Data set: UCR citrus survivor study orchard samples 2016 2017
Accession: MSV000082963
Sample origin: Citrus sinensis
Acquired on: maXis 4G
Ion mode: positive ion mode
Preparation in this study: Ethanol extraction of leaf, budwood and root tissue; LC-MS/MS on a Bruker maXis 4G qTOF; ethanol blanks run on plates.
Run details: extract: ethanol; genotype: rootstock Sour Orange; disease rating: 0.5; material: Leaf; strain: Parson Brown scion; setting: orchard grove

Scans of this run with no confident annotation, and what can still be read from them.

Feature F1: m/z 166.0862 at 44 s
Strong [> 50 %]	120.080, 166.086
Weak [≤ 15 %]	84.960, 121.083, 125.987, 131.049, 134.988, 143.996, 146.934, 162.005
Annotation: Precursor loses CH2O2 to 120.080. [M+H]+ of C9H11NO2: Phenylalanine, NC(Cc1ccccc1)C(=O)O. Likely class: Carboxylic acids and derivatives. A better scan would help confirm this.
Possible structures for C9H11NO2 [M+H]+ (probability): Phenylalanine, NC(Cc1ccccc1)C(=O)O 0.92; not listed 0.08

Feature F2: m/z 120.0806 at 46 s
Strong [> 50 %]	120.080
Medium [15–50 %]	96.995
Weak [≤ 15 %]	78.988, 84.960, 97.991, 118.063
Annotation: Tentative composition C8H10N+.

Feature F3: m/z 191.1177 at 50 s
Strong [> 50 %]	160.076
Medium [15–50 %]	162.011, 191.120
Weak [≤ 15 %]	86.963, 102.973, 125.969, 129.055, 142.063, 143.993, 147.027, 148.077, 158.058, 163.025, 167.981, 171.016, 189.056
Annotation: Precursor loses CH5N to 160.076. Ion C11H15N2O+, likely [M+H]+ of C11H14N2O; structure open.
Possible structures for C11H14N2O [M+H]+ (probability): alline, CN1CCC2(O)c3ccccc3NC12 0.38; N-Methylserotonin, CNCCc1c[nH]c2ccc(O)cc12 0.11; not listed 0.51

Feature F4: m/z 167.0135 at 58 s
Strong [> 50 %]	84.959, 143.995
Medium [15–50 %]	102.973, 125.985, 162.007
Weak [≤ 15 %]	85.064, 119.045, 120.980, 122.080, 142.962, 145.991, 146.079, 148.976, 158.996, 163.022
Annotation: Probably not a sample metabolite as such: manganese adduct ion, MnC6H10NO+.

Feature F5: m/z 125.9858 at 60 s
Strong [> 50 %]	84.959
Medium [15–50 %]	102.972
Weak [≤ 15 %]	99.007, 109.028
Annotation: Probably not a sample metabolite as such: calcium adduct ion, CaC3H4NO2+.

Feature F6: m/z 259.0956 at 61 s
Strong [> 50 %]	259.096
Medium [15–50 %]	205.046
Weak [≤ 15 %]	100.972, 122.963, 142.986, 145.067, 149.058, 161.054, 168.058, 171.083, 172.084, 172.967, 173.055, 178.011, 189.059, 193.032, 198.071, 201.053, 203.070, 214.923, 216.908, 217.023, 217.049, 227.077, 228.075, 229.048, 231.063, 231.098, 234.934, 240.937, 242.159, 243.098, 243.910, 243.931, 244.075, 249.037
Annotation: Precursor loses C2H4 to 231.063, C3H6 to 217.049. Tentative composition C15H15O4+.

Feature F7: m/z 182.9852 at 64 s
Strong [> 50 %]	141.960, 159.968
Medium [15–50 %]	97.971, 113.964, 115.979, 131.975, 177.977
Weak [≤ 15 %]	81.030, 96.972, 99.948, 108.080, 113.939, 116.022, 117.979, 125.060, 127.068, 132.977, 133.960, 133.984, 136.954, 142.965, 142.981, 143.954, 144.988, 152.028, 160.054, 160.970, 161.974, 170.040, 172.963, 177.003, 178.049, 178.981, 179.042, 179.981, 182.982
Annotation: Likely inorganic or metal-containing ion.

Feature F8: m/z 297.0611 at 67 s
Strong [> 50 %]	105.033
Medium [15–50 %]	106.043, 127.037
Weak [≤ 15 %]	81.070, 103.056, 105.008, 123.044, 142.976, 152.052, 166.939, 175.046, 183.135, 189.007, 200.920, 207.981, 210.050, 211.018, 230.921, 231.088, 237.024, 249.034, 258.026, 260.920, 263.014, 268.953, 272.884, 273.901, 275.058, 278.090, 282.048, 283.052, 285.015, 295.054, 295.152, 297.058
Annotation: Tentative composition C13H13O8+. A better scan would help confirm this.

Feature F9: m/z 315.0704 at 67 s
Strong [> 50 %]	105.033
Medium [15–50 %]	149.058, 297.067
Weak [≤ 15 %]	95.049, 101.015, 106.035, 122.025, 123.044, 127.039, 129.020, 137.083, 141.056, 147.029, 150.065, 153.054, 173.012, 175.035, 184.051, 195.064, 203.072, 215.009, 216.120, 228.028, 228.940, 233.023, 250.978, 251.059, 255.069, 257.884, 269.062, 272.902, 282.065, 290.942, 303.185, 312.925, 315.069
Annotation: Tentative composition C14H11N4O5+. A better scan would help confirm this.

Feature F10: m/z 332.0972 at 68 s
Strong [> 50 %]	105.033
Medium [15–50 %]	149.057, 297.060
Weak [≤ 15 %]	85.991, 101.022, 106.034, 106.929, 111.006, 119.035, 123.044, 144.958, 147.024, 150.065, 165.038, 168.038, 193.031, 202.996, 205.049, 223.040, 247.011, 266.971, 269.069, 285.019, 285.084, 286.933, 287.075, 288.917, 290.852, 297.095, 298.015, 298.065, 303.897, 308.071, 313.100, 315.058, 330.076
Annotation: Precursor loses H2O + NH3 to 297.060. [M+NH4]+ of C13H14O9; best candidate, uncertain: 2-benzoyloxy-3,4,5-trihydroxyhexanedioic acid, O=C(OC(C(=O)O)C(O)C(O)C(O)C(=O)O)c1ccccc1. A better scan would help confirm this.
Possible structures for C13H14O9 [M+NH4]+ (probability): 2-benzoyloxy-3,4,5-trihydroxyhexanedioic acid, O=C(OC(C(=O)O)C(O)C(O)C(O)C(=O)O)c1ccccc1 0.52; not listed 0.48

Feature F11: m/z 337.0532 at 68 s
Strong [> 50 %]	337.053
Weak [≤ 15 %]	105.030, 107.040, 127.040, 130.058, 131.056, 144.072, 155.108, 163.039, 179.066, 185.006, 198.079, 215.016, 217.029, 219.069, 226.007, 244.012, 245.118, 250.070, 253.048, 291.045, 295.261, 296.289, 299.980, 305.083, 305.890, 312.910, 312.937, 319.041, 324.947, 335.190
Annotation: Precursor loses H2O to 319.041. Ion formula C13H14NaO9+; adduct and structure open. Another ion of the same compound would help confirm this.

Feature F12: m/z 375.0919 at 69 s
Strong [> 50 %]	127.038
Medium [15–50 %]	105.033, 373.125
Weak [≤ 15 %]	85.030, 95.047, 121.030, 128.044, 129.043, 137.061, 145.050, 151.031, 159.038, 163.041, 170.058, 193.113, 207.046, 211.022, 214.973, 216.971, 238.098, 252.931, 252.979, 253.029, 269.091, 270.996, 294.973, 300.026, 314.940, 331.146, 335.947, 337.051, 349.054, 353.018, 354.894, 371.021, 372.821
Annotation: Ion C15H19O11+, likely [M+H]+ of C15H18O11; structure open. A better scan would help confirm this.

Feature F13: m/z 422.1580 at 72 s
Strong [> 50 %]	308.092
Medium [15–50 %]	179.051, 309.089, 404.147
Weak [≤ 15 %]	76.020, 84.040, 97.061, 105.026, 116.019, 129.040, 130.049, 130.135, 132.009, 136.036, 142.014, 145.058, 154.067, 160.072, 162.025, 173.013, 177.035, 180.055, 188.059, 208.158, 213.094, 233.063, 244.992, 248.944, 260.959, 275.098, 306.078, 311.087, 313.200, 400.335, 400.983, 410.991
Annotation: Precursor loses H2O to 404.147. Tentative composition C16H28N3O8S+. A better scan would help confirm this.

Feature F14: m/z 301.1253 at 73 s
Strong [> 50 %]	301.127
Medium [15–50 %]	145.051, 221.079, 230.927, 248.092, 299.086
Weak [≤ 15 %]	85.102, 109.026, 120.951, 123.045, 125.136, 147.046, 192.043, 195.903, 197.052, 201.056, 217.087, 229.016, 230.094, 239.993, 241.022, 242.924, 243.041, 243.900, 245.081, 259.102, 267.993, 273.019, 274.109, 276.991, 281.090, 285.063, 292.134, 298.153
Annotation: Tentative composition C14H21O7+. A better scan would help confirm this. Much of the strong signal is not assigned to this ion.

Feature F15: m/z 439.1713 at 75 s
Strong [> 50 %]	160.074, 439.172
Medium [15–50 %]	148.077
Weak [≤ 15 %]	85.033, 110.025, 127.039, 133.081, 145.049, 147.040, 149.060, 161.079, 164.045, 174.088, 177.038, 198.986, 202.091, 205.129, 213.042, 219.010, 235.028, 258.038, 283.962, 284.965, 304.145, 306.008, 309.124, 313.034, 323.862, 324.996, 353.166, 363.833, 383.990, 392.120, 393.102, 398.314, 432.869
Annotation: Ion C20H27N2O9+, likely [M+H]+ of C20H26N2O9; structure open. A better scan would help confirm this.
Possible structures for C20H26N2O9 [M+H]+ (probability): CNCCc1c[nH]c2ccc(OC3OC(COC(=O)CC(=O)O)C(O)C(O)C3O)cc12 (in silico) 0.16; not listed 0.84
